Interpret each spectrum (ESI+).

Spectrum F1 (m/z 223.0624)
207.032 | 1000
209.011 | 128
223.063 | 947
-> Likely siloxane background ion. (p = 0.95). RT = 12.3 min

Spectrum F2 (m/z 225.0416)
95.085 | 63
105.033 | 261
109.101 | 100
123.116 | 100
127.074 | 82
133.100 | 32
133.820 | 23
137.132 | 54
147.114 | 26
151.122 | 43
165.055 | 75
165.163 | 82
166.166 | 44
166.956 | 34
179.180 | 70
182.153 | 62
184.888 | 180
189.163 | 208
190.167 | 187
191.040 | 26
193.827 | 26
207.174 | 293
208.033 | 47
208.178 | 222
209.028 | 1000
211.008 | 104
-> No confident formula. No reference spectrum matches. RT = 12.4 min

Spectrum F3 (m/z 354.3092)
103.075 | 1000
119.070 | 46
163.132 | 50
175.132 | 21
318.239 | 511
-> Low-mass fragments fit 103.075 C5H11O2+. No confident formula. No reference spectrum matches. RT = 13.0 min

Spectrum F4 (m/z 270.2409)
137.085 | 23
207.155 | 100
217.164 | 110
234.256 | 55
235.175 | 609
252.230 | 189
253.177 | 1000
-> The ion is C16H32NO2+. A better scan would help confirm this. Much of the strong signal is not assigned to this ion. RT = 13.1 min

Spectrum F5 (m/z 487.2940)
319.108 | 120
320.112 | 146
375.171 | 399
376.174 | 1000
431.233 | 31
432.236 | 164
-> Ion formula probably C29H44O4P+. Much of the strong signal is not assigned to this ion. RT = 13.2 min

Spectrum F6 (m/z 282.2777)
95.085 | 43 C7H11+ loss of C11H25NO
97.064 | 20 C6H9O+ loss of C12H27N
97.101 | 83 C7H13+ loss of C11H23NO
100.075 | 28 C5H10NO+ loss of C13H26
109.101 | 43 C8H13+ loss of C10H23NO
111.117 | 42 C8H15+ loss of C10H21NO
114.091 | 59 C6H12NO+ loss of C12H24
121.101 | 32 C9H13+ loss of C9H23NO
123.117 | 30 C9H15+ loss of C9H21NO
125.096 | 30 C8H13O+ loss of C10H23N
128.107 | 61 C7H14NO+ loss of C11H22
135.116 | 41 C10H15+ loss of C8H21NO
137.132 | 20 C10H17+ loss of C8H19NO
139.112 | 28 C9H15O+ loss of C9H21N
142.122 | 33 C8H16NO+ loss of C10H20
149.132 | 48 C11H17+ loss of C7H19NO
156.138 | 38 C9H18NO+ loss of C9H18
163.148 | 42
165.164 | 20 C12H21+ loss of C6H15NO
170.153 | 24 C10H20NO+ loss of C8H16
184.170 | 20 C11H22NO+ loss of C7H14
191.179 | 24
198.185 | 21 C12H24NO+ loss of C6H12
212.200 | 21 C13H26NO+ loss of C5H10
226.216 | 21 C14H28NO+ loss of C4H8
247.243 | 174
265.253 | 161
282.279 | 1000 precursor
-> The ion is C18H36NO+. (p = 0.99). RT = 13.2 min

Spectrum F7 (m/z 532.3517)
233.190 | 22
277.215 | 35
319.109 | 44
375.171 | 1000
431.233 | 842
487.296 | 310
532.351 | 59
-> Neutral losses: C2H7N to 487.296. Candidate ion formulas, none certain: C31H51NO4P+ (score 0.84, explains 94%). Top candidate: [M+H]+ of C31H50NO4P. Under C31H51NO4P+: assigned ions: 487.296 C29H44O4P+, 431.233 C25H36O4P+, 375.171 C21H28O4P+, 319.109 C17H20O4P+. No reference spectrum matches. RT = 13.3 min

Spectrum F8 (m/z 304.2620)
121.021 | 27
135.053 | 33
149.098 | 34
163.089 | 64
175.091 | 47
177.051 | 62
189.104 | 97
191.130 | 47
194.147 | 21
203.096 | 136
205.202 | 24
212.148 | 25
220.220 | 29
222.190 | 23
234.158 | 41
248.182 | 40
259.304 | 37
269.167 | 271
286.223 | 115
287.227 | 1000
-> The ion is C20H34NO+. A better scan would help confirm this. RT = 13.4 min

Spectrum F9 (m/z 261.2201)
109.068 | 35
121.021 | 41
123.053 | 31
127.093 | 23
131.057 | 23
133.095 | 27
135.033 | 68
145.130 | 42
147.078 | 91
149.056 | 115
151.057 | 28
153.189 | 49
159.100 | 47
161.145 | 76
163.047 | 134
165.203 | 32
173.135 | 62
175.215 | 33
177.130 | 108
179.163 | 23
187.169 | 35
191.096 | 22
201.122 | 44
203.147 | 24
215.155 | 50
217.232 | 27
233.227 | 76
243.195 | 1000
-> The ion is C18H29O+. A better scan would help confirm this. Much of the strong signal is not assigned to this ion. RT = 13.4 min

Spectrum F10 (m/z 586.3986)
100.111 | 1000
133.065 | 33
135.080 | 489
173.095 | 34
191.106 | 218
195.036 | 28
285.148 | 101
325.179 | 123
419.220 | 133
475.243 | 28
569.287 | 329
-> Low-mass fragments fit 135.080 C9H11O+, 100.111 C6H14N+. No confident formula. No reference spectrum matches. RT = 13.4 min

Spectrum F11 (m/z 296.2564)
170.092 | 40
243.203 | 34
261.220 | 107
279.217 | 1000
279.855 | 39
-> The ion is C18H34NO2+. A better scan would help confirm this. RT = 13.4 min

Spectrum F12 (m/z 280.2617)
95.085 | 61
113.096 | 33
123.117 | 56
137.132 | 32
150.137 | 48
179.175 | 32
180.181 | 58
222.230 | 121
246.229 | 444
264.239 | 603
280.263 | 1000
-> The ion is C18H34NO+. A better scan would help confirm this. Much of the strong signal is not assigned to this ion. RT = 13.5 min

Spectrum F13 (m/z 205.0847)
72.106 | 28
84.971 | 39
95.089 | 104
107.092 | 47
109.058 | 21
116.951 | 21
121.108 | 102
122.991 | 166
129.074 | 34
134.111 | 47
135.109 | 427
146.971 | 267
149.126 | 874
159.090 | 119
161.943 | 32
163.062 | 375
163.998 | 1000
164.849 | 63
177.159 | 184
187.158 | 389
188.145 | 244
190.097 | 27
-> The ion is C12H13O3+. A better scan would help confirm this. Much of the strong signal is not assigned to this ion. RT = 13.6 min

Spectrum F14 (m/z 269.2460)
95.085 | 523 C7H11+ loss of C10H22O2
97.100 | 234 C7H13+ loss of C10H20O2
104.992 | 83
107.085 | 160 C8H11+ loss of C9H22O2
109.101 | 1000 C8H13+ loss of C9H20O2
111.116 | 212 C8H15+ loss of C9H18O2
121.101 | 305 C9H13+ loss of C8H20O2
123.116 | 772 C9H15+ loss of C8H18O2
125.097 | 77
125.132 | 76 C9H17+ loss of C8H16O2
127.111 | 275 C8H15O+ loss of C9H18O
128.953 | 247
135.116 | 270 C10H15+ loss of C7H18O2
137.132 | 426 C10H17+ loss of C7H16O2
149.023 | 301
149.132 | 362
151.148 | 276 C11H19+ loss of C6H14O2
161.132 | 78
163.148 | 228
165.163 | 85 C12H21+ loss of C5H12O2
177.164 | 148
184.889 | 81
191.179 | 426 C14H23+ loss of C3H10O2
193.196 | 106
209.188 | 75 C14H25O+ loss of C3H8O
233.225 | 236 C17H29+ loss of 2 H2O
234.228 | 77
251.201 | 87
-> C17H33O2+; most likely C17H32O2 as [M+H]+. No structure assigned. (p = 0.83). RT = 13.8 min

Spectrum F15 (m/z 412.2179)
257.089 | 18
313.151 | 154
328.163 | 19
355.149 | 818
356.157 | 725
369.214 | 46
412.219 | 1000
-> Neutral losses: C4H8 to 356.157. Candidate ion formulas, none certain: C21H31N3NaO4+ (score 0.09, explains 96%). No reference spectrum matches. RT = 13.9 min

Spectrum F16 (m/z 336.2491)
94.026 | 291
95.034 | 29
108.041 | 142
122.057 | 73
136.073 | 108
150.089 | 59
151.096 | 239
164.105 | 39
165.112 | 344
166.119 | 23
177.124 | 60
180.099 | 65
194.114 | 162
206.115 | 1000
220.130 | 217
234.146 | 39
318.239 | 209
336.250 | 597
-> Neutral losses: H2O to 318.239. Low-mass fragments fit 165.112 C7H17O4+, 151.096 C6H15O4+. Candidate ion formulas, none certain: C18H35NNaO3+ (score 0.12, explains 98%). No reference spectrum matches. RT = 14.0 min

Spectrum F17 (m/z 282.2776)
95.085 | 276 C7H11+ loss of C11H25NO
97.064 | 165 C6H9O+ loss of C12H27N
97.101 | 458 C7H13+ loss of C11H23NO
98.104 | 179
100.075 | 201 C5H10NO+ loss of C13H26
107.085 | 126 C8H11+ loss of C10H25NO
109.101 | 238 C8H13+ loss of C10H23NO
111.080 | 125 C7H11O+ loss of C11H25N
111.116 | 277 C8H15+ loss of C10H21NO
112.120 | 162
114.091 | 262 C6H12NO+ loss of C12H24
115.094 | 137
121.101 | 192 C9H13+ loss of C9H23NO
122.104 | 134
123.117 | 155 C9H15+ loss of C9H21NO
128.107 | 207 C7H14NO+ loss of C11H22
129.110 | 135
135.117 | 215 C10H15+ loss of C8H21NO
136.120 | 190
139.112 | 125 C9H15O+ loss of C9H21N
142.122 | 131 C8H16NO+ loss of C10H20
149.132 | 211 C11H17+ loss of C7H19NO
150.136 | 204
164.151 | 176
178.167 | 133
248.245 | 851
266.255 | 543
282.278 | 1000 precursor
-> The ion is C18H36NO+. (p = 0.91). RT = 14.3 min

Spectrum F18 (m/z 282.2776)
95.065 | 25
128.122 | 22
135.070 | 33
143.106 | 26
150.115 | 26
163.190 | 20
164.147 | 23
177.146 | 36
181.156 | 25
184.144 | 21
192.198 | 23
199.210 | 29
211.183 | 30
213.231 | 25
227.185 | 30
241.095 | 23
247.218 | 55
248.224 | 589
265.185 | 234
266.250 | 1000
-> Ion formula probably C18H36NO+. RT = 14.3 min

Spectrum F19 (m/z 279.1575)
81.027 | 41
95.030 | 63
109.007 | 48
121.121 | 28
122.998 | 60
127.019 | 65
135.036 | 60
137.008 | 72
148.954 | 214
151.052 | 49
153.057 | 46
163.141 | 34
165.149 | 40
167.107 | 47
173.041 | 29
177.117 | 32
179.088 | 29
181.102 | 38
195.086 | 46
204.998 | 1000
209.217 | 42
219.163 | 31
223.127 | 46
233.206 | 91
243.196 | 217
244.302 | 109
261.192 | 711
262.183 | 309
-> The ion is C16H23O4+. A better scan would help confirm this. Much of the strong signal is not assigned to this ion. RT = 14.4 min

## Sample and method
Species: Homo sapiens
MS platform: LTQ Orbitrap Velos
Sample metadata: method: lipidomics, positive mode; material: Calu-3 2B4 cells; treatment: MERS-CoV delta4b mutant infection; time: 7 hours
Data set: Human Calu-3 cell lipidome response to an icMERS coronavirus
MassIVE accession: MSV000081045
